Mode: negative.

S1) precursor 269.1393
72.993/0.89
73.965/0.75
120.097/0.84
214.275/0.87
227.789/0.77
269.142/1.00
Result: Best ion formula, uncertain: C14H21O5-. The spectrum may be mixed. RT = 8.8 min CE 30.

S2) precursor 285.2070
59.014/0.69 <C2H3O2->
64.944/0.18
285.208/1.00 <precursor>
Result: Ion formula C16H29O4-; adduct and structure open. This scan alone may not settle the call. Confidence 0.97. The spectrum may be mixed. RT = 8.8 min CE 30.

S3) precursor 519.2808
59.014/1.00 <C2H3O2->
97.066/0.50 <C6H9O->
113.061/0.41 <C6H9O2->
264.740/0.32
Result: Best ion formula, uncertain: C25H43O11-. Another ion of the same compound would help confirm this. Confidence 0.78. The spectrum may be mixed. RT = 8.8 min CE 30.

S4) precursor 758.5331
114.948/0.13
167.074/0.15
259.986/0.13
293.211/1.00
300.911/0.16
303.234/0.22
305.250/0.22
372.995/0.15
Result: Ion formula C41H77NO9P-; adduct and structure open. This scan alone may not settle the call. RT = 8.8 min CE 30.

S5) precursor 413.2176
59.014/1.00 <C2H3O2->
60.994/0.29 <CHO3->
87.009/0.41 <C3H3O3->
173.158/0.30
Result: Best ion formula, uncertain: C21H33O8-. Confidence 0.83. The spectrum may be mixed. RT = 8.8 min CE 30.

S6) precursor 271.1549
59.014/0.89 <C2H3O2->
87.009/0.88 <C3H3O3->
99.045/0.55 <C5H7O2->
170.071/0.48
172.919/0.57
213.151/0.58
271.156/1.00 <precursor>
Result: Best ion formula, uncertain: C14H23O5-. Confidence 0.62. The spectrum may be mixed. RT = 8.8 min CE 30.

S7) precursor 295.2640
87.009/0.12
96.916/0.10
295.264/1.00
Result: Best ion formula, uncertain: C19H35O2-. Another ion of the same compound would help confirm this. The spectrum may be mixed. RT = 8.8 min CE 30.

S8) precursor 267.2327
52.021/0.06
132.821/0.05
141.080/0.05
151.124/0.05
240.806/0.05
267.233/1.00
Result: Ion formula C17H31O2-; adduct and structure open. This scan alone may not settle the call. RT = 8.8 min CE 30.

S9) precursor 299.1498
59.014/0.46 <C2H3O2->
87.009/0.69 <C3H3O3->
113.061/0.47 <C6H9O2->
127.051/0.34
241.108/0.34 <C12H17O5- (loss of C3H6O)>
299.150/1.00 <precursor>
Result: Best ion formula, uncertain: C15H23O6-. Confidence 0.54. The spectrum may be mixed. RT = 8.8 min CE 30.

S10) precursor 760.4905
114.971/0.12
116.061/0.15
257.227/0.23 <C19H29->
277.218/0.39
279.234/0.74 <C18H31O2->
301.216/0.88
303.233/1.00 <C20H31O2->
304.238/0.20
305.249/0.21 <C20H33O2->
306.254/0.18
646.091/0.16
Result: Likely the lipid PE 38:7 (C43H72NO8P, [M-H]-). Confidence 0.88. RT = 8.8 min CE 30.

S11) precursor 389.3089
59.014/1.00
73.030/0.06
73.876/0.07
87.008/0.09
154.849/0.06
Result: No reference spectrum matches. Candidate ion formulas, none certain: C22H45O3S- (score 0.57, explains 75%). Top candidate: [M-H]- of C22H46O3S. If C22H45O3S-: assigned ions: 87.008 C3H3O3-, 73.030 C3H5O2-, 59.014 C2H3O2-. The spectrum may be mixed. RT = 8.8 min CE 30.

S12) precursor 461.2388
57.035/0.39 <C3H5O->
59.014/1.00 <C2H3O2->
113.061/0.28 <C6H9O2->
211.031/0.17
242.976/0.18
243.767/0.14
247.839/0.18
Result: Ion formula C22H37O10-; adduct and structure open. This scan alone may not settle the call. Confidence 0.94. The spectrum may be mixed. RT = 8.8 min CE 30.

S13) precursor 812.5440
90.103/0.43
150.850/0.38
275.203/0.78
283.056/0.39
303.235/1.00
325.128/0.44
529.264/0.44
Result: Best ion formula, uncertain: C44H79NO10P-. RT = 8.8 min CE 30.

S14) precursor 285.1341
59.014/1.00 <C2H3O2->
87.009/0.47 <C3H3O3->
159.797/0.37
267.195/0.66
285.137/0.46 <precursor>
Result: Best ion formula, uncertain: C14H21O6-. Confidence 0.83. The spectrum may be mixed. RT = 8.8 min CE 30.

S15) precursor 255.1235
57.035/0.54 <C3H5O->
98.045/0.46
255.125/1.00 <precursor>
Result: Best ion formula, uncertain: C13H19O5-. This scan alone may not settle the call. Confidence 0.81. The spectrum may be mixed. RT = 8.8 min CE 30.

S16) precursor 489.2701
59.014/1.00 <C2H3O2->
87.009/0.75 <C3H3O3->
105.983/0.38
123.847/0.33
145.824/0.42
421.318/0.38
489.276/0.41 <precursor>
Result: Best ion formula, uncertain: C24H41O10-. This scan alone may not settle the call. Confidence 0.69. The spectrum may be mixed. RT = 8.8 min CE 30.

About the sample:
Species: Caenorhabditis elegans
Instrument: Thermo Orbitrap ID-X Tribrid
Preparation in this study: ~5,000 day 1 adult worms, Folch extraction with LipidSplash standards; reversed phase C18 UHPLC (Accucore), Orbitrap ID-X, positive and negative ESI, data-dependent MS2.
Sample: time: day 1 adult; genotype: osm-8(dr170) ptr-23(dr180) double mutant; method: negative mode lipidomics, C18; material: whole worms (day 1 adults); medium: NGM plates with OP50, 51 mM NaCl
Data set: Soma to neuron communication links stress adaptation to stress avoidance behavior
